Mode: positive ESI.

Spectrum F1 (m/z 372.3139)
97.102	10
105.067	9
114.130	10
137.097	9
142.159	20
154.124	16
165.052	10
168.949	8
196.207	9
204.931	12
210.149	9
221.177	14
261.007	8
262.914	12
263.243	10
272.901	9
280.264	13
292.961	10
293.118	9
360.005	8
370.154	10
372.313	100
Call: Small ions: 154.124 C9H16NO+, 142.159 C9H20N+. tR 286 s.

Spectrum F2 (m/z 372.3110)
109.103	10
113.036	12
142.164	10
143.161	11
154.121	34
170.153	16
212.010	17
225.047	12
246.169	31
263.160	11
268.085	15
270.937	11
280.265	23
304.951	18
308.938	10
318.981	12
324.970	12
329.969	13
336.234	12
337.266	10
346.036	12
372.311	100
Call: Best ion formula, uncertain: C21H42NO4+. Some main peaks are unassigned, so the spectrum may be mixed. tR 288 s.

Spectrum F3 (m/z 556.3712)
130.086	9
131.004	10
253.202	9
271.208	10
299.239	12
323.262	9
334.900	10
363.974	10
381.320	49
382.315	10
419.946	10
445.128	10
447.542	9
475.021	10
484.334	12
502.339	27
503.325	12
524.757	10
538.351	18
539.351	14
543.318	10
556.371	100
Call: Mass differences fit 3 H2O to 502.339. Small ions: 130.086 C6H12NO2+. tR 293 s.

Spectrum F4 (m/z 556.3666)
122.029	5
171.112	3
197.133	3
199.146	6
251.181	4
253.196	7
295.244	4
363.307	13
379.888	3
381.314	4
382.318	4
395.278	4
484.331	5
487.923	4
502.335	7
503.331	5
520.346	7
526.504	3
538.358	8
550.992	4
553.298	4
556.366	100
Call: Best ion formula, uncertain: C30H54NO6S+. tR 295 s.

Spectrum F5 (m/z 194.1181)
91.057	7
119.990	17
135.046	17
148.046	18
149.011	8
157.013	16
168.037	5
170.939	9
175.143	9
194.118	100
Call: Best ion formula, uncertain: C11H16NO2+. A better scan would help confirm this. tR 303 s.

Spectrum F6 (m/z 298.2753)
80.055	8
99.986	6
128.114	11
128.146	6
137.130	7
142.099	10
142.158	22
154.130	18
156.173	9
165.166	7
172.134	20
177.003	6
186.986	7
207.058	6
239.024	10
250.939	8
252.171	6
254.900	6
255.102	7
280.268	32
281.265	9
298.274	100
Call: The ion is C18H36NO2+. A better scan would help confirm this. tR 304 s.

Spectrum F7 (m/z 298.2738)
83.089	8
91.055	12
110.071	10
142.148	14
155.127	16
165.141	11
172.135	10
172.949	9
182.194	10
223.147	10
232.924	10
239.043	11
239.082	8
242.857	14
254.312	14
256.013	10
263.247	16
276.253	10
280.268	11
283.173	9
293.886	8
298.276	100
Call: Best ion formula, uncertain: C18H36NO2+. tR 306 s.

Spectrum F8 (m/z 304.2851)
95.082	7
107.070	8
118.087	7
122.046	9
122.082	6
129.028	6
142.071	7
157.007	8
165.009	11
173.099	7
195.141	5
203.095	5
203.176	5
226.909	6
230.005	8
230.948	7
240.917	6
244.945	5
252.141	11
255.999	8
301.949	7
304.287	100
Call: Best ion formula, uncertain: C17H38NO3+. A better scan would help confirm this. tR 333 s.

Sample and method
Organism: Mus musculus
Acquired on: maXis
Material: fetal intestine
Treatment: poly I:C, Streptococcus
Dataset: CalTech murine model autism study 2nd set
